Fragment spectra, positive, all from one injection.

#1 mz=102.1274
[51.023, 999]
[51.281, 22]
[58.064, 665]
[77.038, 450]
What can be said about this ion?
Likely formula C6H15N ([M+H]+, ion C6H16N+). RT = 155 s

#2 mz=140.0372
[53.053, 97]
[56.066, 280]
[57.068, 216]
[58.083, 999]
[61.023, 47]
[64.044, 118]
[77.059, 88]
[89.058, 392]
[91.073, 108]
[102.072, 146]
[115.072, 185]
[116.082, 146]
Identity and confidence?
Ion formula C3H10NO3S+; adduct and structure open. A better scan would help confirm this. Much of the strong signal is not assigned to this ion. RT = 125 s

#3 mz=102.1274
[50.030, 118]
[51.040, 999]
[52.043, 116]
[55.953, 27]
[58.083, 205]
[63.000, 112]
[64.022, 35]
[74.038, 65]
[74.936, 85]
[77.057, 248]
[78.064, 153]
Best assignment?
Ion formula probably C6H16N+. Much of the strong signal is not assigned to this ion. RT = 111 s

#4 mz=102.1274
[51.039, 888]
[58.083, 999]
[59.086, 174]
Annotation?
Ion formula probably C6H16N+. Much of the strong signal is not assigned to this ion. RT = 112 s

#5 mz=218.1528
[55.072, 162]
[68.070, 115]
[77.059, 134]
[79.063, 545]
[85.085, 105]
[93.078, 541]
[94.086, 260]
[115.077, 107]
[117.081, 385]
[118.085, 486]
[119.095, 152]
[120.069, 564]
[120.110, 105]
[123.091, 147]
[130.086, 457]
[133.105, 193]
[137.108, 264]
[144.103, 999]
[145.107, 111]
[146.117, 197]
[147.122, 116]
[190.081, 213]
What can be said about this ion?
Ion formula probably C14H20NO+. This ion alone may not settle the call. Much of the strong signal is not assigned to this ion. RT = 86 s

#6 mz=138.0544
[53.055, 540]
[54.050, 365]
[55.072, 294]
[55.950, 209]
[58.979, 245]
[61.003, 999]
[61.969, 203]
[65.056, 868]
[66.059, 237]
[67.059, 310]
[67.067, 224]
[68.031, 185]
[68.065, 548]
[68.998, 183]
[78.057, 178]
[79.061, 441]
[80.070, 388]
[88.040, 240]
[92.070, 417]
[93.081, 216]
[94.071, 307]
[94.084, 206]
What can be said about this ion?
Ion formula probably C7H8NO2+. Much of the strong signal is not assigned to this ion. RT = 85 s

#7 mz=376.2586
[55.016, 37]
[57.032, 21]
[57.070, 999] "C4H9+"
[58.074, 70]
[91.057, 28]
[93.068, 24]
[107.050, 22]
[111.044, 22]
[125.070, 113] "C6H9N2O+"
[143.081, 23]
[208.147, 60]
[209.130, 99] "C11H17N2O2+ (loss of C10H17NO)"
[218.127, 143] "C12H16N3O+ (loss of C9H18O2)"
[219.113, 24]
[225.117, 32]
[258.015, 22]
[260.151, 24]
[261.157, 21]
[275.178, 97]
[276.172, 37]
[292.203, 77]
[302.191, 45]
Best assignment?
Likely formula C21H33N3O3 ([M+H]+, ion C21H34N3O3+). RT = 165 s.
Structure candidates for C21H33N3O3 [M+H]+, most likely first: CC(C)(C)C(=O)Nc1cc(NC(=O)C(C)(C)C)cc(NC(=O)C(C)(C)C)c1 (15%) | something else (85%)

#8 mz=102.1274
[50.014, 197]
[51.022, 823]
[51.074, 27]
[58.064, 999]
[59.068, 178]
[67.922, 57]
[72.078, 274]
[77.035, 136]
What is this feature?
Likely formula C6H15N ([M+H]+, ion C6H16N+). RT = 137 s

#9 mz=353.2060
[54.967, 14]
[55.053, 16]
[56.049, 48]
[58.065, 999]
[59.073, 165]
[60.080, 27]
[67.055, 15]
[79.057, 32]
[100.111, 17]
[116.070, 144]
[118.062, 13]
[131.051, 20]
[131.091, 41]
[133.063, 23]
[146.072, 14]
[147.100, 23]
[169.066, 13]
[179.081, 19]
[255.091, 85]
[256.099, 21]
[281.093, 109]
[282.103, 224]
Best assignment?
Fragments with one fitting formula: 116.070 C5H10NO2+, 58.065 C3H8N+. Ranked ion formulas (unconfirmed): C18H29N2O5+ (score 0.11, explains 56%). RT = 135 s

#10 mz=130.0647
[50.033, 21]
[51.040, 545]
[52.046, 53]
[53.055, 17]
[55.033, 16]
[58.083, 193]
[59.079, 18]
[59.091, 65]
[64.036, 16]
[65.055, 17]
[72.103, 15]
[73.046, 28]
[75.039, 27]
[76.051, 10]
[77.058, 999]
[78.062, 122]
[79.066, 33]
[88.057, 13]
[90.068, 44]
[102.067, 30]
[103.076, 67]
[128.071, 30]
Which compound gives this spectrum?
Ion formula C9H8N+; adduct and structure open. A better scan would help confirm this. Much of the strong signal is not assigned to this ion. RT = 78 s

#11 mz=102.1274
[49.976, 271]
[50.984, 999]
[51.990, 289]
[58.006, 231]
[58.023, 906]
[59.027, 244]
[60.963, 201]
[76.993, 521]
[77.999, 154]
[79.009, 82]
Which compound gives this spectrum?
Ion formula probably C6H16N+. Much of the strong signal is not assigned to this ion. RT = 169 s

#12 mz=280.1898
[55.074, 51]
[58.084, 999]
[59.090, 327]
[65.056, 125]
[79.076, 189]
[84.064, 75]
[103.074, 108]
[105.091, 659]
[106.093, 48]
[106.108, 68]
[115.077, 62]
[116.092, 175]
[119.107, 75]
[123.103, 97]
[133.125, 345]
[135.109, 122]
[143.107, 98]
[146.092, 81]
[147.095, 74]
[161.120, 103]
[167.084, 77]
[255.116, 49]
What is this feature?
Ion formula probably C16H26NO3+. Much of the strong signal is not assigned to this ion. RT = 111 s

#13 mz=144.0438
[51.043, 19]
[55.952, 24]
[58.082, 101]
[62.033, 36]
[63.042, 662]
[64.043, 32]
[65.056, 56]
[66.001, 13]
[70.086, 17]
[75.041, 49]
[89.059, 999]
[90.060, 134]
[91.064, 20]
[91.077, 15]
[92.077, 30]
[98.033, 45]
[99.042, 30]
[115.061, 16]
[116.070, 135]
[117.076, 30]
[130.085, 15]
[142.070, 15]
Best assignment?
Unassigned. RT = 90 s

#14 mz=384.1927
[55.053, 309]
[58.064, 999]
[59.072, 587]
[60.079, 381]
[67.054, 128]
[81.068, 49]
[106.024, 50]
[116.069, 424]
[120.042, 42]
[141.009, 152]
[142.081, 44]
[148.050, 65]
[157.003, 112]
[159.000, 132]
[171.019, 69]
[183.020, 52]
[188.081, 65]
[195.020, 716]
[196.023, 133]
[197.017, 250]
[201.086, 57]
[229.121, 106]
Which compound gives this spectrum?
Fragments with one fitting formula: 58.064 C3H8N+, 55.053 C4H7+. RT = 142 s

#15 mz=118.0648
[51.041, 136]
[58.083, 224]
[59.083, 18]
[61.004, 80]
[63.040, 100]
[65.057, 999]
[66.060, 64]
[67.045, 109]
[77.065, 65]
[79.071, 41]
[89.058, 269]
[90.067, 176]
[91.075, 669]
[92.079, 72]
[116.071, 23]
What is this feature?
Ion formula C8H8N+; adduct and structure open. A better scan would help confirm this. Much of the strong signal is not assigned to this ion. RT = 94 s

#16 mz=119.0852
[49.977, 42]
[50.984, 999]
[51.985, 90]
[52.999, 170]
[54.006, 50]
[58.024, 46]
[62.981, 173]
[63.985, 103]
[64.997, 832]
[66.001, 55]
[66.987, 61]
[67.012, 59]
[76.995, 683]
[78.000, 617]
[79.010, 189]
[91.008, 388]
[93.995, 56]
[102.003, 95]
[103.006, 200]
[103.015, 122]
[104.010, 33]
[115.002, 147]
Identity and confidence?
Ion formula C9H11+; adduct and structure open. A better scan would help confirm this. Much of the strong signal is not assigned to this ion. RT = 168 s

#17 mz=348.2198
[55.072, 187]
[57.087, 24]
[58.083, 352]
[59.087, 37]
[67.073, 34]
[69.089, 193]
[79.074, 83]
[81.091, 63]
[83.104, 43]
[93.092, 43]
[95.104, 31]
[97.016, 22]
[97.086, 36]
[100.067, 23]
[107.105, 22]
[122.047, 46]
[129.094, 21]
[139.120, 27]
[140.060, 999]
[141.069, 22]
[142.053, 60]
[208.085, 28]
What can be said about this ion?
Ion formula C17H34NO4S+; adduct and structure open. A better scan would help confirm this. Much of the strong signal is not assigned to this ion. RT = 126 s

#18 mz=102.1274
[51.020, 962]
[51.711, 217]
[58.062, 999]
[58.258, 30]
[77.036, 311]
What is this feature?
Ion formula C6H16N+; adduct and structure open. A better scan would help confirm this. Much of the strong signal is not assigned to this ion. RT = 134 s

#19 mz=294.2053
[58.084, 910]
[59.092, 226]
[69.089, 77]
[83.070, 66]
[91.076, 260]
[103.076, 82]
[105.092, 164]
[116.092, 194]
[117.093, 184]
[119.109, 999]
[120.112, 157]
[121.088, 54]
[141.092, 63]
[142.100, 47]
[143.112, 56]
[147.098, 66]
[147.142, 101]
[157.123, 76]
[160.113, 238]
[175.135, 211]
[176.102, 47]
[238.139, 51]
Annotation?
Fragments with one fitting formula: 160.113 C11H14N+, 157.123 C9H17O2+, 141.092 C8H13O2+, 105.092 C5H13O2+, 103.076 C5H11O2+, 91.076 C4H11O2+. RT = 121 s

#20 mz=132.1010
[51.023, 131] "C4H3+ (loss of C2H11NO2)"
[55.057, 61]
[55.933, 30]
[56.946, 28]
[58.066, 999] "C3H8N+ (loss of C3H6O2)"
[59.073, 95]
[60.080, 25]
[62.016, 63]
[65.038, 157] "C5H5+ (loss of CH9NO2)"
[67.056, 54]
[76.936, 26]
[77.040, 294]
[78.050, 17]
[79.018, 23]
[79.068, 17]
[90.903, 14]
[91.055, 179]
[101.038, 45]
[103.056, 19]
[105.071, 20]
[117.056, 46]
[117.070, 30]
Annotation?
Likely formula C6H13NO2 ([M+H]+, ion C6H14NO2+). A better scan would help confirm this. RT = 157 s

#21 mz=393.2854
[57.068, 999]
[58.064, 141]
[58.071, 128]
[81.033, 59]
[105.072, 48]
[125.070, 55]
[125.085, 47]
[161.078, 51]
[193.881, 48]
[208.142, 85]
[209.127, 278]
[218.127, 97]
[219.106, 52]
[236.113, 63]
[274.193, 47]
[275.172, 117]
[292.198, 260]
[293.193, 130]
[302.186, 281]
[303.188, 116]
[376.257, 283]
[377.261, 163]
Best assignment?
Ion formula probably C21H37N4O3+. This ion alone may not settle the call. Much of the strong signal is not assigned to this ion. RT = 164 s

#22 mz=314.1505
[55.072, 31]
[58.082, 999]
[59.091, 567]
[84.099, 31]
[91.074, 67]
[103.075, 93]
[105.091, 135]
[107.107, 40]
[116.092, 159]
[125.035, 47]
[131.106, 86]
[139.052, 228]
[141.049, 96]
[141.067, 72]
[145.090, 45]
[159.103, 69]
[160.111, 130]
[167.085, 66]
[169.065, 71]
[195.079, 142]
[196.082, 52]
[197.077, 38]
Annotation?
Fragments with one fitting formula: 105.091 C5H13O2+, 91.074 C4H11O2+. RT = 127 s

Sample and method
Organism listed for the study: Marine sponges, algae and tunicates
Study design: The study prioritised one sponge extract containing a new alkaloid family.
Method: UPLC-QTOF MS/MS, Agilent 6545
Extract: n-BuOH partition of EtOH extract
Material: marine sponge n-BuOH extract
Title: Marine Specimens Lab
